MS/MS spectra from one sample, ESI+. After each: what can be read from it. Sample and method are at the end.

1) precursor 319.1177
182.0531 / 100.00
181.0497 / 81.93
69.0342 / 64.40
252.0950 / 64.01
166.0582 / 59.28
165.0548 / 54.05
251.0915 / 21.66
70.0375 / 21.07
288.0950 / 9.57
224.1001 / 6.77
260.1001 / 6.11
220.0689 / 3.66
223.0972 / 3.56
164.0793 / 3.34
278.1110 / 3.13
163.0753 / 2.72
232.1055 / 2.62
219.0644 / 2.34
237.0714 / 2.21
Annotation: [M+H]+ of C17H18O6; best candidate, uncertain: Dechlorogriseofulvin, COC1=CC(=O)CC(C)C12Oc1cc(OC)cc(OC)c1C2=O. Much of the strong signal is not assigned to this ion. Observed at 6.9 min.

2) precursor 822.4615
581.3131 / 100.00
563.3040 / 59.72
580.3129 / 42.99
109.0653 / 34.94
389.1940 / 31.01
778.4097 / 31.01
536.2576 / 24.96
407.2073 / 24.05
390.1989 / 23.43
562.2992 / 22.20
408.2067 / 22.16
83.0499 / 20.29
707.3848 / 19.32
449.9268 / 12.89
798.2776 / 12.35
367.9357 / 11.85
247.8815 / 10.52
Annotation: The ion is C41H69NNaO14+. Observed at 6.9 min.
Peaks: 707.3848 C35H58NNaO12+• | 580.3129 C30H46NO10+ | 563.3040 C25H48NaO12+ | 562.2992 C28H45NNaO9+ | 407.2073 C22H31O7+ | 389.1940 C20H30NaO6+ | 109.0653 C7H9O+ | 83.0499 C5H7O+

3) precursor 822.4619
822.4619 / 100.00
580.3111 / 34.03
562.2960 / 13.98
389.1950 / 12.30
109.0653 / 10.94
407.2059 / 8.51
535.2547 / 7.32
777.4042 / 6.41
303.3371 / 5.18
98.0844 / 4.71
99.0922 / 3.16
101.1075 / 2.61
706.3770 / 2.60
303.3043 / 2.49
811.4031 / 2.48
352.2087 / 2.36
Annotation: Tentatively Leucomycin A13, CCCCCC(=O)OC1C(C)OC(OC2C(C)OC(OC3C(CC=O)CC(C)C(O)C=CC=CCC(C)OC(=O)CC(O)C3OC)C(O)C2N(C)C)CC1(C)O or a related isomer (C41H69NO14, [M+Na]+). Likely class: Fatty Acyls. Observed at 6.9 min.
Peaks: 822.4619 C41H69NNaO14+ (precursor) | 777.4042 C39H62NaO14+ loss of C2H7N | 706.3770 C35H57NNaO12+ loss of C6H12O2 | 535.2547 C28H39O10+ | 407.2059 C20H32NaO7+ | 389.1950 C20H30NaO6+ | 303.3043 C22H39+ | 109.0653 C7H9O+
Ranked candidates for C41H69NO14 [M+Na]+: Leucomycin A13, CCCCCC(=O)OC1C(C)OC(OC2C(C)OC(OC3C(CC=O)CC(C)C(O)C=CC=CCC(C)OC(=O)CC(O)C3OC)C(O)C2N(C)C)CC1(C)O: 27% | COC1C(O)CC(=O)OC(C)CC=CC=CC(O)C(C)CC(CC=O)C1OC1OC(C)C(OC2CC(C)(O)C(OC(=O)CCC(C)C)C(C)O2)C(N(C)C)C1O: 11% | CCCCC(=O)OC1C(C)OC(OC2C(C)OC(OC3C(CC=O)CC(C)C(O)C=CC=CCC(C)OC(=O)CC(O)C3OC)C(O)C2N(C)C)CC1(C)OC: 9% | COC1C(O)CC(=O)OC(C)CC=CC=CC(O)C(C)CC(CC=O)C1OC1OC(C)C(OC2CC(C)(OC)C(OC(=O)CC(C)C)C(C)O2)C(N(C)C)C1O: 5% | CCCCCC(=O)OC1(C)CC(OC2C(C)OC(OC3C(CC=O)CC(C)C(O)C=CC=CCC(C)OC(=O)CC(O)C3OC)C(O)C2N(C)C)OC(C)C1O: 4% | not listed: 44%

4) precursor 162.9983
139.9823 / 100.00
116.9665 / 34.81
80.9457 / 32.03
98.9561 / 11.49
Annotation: Likely inorganic or metal-containing ion. Observed at 6.9 min.

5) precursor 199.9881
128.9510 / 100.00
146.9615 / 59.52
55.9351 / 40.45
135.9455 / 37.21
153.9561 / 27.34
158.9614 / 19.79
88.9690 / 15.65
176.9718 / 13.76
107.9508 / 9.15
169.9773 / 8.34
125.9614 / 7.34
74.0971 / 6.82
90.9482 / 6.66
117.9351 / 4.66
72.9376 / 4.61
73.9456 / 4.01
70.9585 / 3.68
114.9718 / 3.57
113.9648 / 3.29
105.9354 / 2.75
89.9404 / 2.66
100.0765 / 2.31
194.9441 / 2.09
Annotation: Likely inorganic or metal-containing ion. Observed at 6.9 min.

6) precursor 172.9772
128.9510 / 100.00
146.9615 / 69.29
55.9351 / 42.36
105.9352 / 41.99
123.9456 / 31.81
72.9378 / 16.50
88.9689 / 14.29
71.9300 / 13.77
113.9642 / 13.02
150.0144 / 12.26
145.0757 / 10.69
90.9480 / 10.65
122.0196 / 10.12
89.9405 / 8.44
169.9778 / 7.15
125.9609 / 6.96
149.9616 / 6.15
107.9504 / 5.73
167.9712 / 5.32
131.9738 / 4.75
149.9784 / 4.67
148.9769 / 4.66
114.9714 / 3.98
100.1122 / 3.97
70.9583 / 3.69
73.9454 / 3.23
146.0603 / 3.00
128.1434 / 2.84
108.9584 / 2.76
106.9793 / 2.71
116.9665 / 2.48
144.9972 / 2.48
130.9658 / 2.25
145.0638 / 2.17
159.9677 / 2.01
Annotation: Likely inorganic or metal-containing ion. Observed at 7.0 min.

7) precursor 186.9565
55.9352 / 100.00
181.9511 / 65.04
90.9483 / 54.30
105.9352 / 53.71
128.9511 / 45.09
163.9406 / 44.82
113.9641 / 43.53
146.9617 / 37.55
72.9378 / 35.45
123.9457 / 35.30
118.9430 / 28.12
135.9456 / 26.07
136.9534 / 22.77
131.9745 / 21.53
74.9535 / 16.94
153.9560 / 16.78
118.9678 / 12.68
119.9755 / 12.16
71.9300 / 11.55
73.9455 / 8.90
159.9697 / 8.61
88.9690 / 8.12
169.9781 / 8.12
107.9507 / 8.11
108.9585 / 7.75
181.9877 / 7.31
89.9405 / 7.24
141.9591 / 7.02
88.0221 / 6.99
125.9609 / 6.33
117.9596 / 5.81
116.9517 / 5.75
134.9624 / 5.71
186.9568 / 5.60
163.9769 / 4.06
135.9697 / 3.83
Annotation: Likely inorganic or metal-containing ion. Observed at 7.0 min.

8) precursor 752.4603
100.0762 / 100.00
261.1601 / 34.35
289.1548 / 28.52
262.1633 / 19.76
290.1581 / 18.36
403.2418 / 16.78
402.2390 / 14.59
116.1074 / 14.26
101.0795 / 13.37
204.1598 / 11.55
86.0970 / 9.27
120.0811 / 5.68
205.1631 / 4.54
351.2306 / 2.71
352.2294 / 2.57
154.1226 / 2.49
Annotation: Tentatively CC(C)CC(NC(=O)C(Cc1ccccc1)NC(=O)C(CC(C)(C)C)NC(=O)C(CCc1ccccc1)NC(=O)CN1CCOCC1)C(=O)C(C)(O)CO or a related isomer (C41H61N5O8, [M+H]+). Likely class: Carboxylic acids and derivatives. Observed at 7.0 min.
Peaks: 403.2418 C31H31+ | 402.2390 C22H32N3O4+ | 289.1548 C16H21N2O3+ | 261.1601 C15H21N2O2+ | 204.1598 C10H22NO3+ | 120.0811 C8H10N+ | 116.1074 C6H14NO+ | 100.0762 C5H10NO+ | 86.0970 C5H12N+

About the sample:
MS platform: Q Exactive HF
Preparation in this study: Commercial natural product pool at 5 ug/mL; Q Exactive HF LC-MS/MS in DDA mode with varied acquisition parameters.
This injection: dose: 5 ug/mL; material: commercial natural products pool; method: DDA, monoisotopic selection off
Project: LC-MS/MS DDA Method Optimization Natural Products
Keywords: Natural compounds, Parameters, DDA
Repository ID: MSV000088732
